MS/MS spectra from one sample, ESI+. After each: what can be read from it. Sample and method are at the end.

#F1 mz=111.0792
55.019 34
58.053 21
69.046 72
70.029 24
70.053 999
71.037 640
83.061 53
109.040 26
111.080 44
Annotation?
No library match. No confident formula. Small ions: 83.061 C4H7N2+, 69.046 C3H5N2+. tR 12.4 min.

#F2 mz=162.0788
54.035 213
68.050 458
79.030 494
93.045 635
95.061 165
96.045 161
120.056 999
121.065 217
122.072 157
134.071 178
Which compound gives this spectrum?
Best ion formula, uncertain: C7H8N5+. The call may need more than this one scan. tR 12.4 min.
Assigned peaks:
  122.072 C6H8N3+ (loss of CN2)
  120.056 C6H6N3+ (loss of CH2N2)
  95.061 C5H7N2+ (loss of C2HN3)
  93.045 C5H5N2+ (loss of C2H3N3)
  79.030 C4H3N2+ (loss of C3H5N3)
  68.050 C4H6N+ (loss of C3H2N4)
  54.035 C3H4N+

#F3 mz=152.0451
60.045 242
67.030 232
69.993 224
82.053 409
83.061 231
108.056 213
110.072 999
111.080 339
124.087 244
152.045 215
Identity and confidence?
Best ion formula, uncertain: C6H6N3O2+. The call may need more than this one scan. Much of the strong signal is not assigned to this ion. tR 12.4 min.

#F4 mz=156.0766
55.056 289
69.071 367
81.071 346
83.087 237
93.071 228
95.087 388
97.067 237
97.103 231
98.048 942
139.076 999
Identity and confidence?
Best ion formula, uncertain: C6H10N3O2+. This ion alone may not settle the call. Much of the strong signal is not assigned to this ion. tR 12.4 min.

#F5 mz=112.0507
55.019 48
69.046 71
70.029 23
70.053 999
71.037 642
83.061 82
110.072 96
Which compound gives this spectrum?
Best ion formula, uncertain: C4H6N3O+. The call may need more than this one scan. tR 12.4 min.
Assigned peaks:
  69.046 C3H5N2+ (loss of HNCO)
  55.019 C3H3O+ (loss of CH3N3)

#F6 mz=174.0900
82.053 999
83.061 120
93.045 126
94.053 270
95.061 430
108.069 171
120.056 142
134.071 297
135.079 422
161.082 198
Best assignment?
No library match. No confident formula. Small ions: 95.061 C5H7N2+. tR 12.4 min.

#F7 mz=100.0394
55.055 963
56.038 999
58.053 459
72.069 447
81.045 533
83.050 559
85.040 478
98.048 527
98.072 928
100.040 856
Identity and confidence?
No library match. No confident formula. tR 12.5 min.

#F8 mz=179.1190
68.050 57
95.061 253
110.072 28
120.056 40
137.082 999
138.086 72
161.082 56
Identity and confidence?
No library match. No confident formula. Small ions: 95.061 C5H7N2+, 68.050 C4H6N+. tR 12.5 min.

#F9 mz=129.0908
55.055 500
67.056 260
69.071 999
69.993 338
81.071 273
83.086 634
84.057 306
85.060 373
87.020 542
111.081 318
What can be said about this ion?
Ion C7H13O2+, likely [M+H]+ of C7H12O2; structure open. tR 12.5 min.
Assigned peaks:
  111.081 C7H11O+ (loss of H2O)
  83.086 C6H11+ (loss of CH2O2)
  81.071 C6H9+ (loss of CH4O2)
  69.071 C5H9+ (loss of C2H4O2)
  67.056 C5H7+ (loss of C2H6O2)
  55.055 C4H7+ (loss of C3H6O2)

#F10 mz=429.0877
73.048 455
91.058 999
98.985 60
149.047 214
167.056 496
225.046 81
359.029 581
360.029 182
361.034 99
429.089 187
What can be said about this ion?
Likely siloxane background ion. tR 12.5 min.

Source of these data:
Source given for the study: Law enforcement seizures, Powder
Extract: methanol
Material: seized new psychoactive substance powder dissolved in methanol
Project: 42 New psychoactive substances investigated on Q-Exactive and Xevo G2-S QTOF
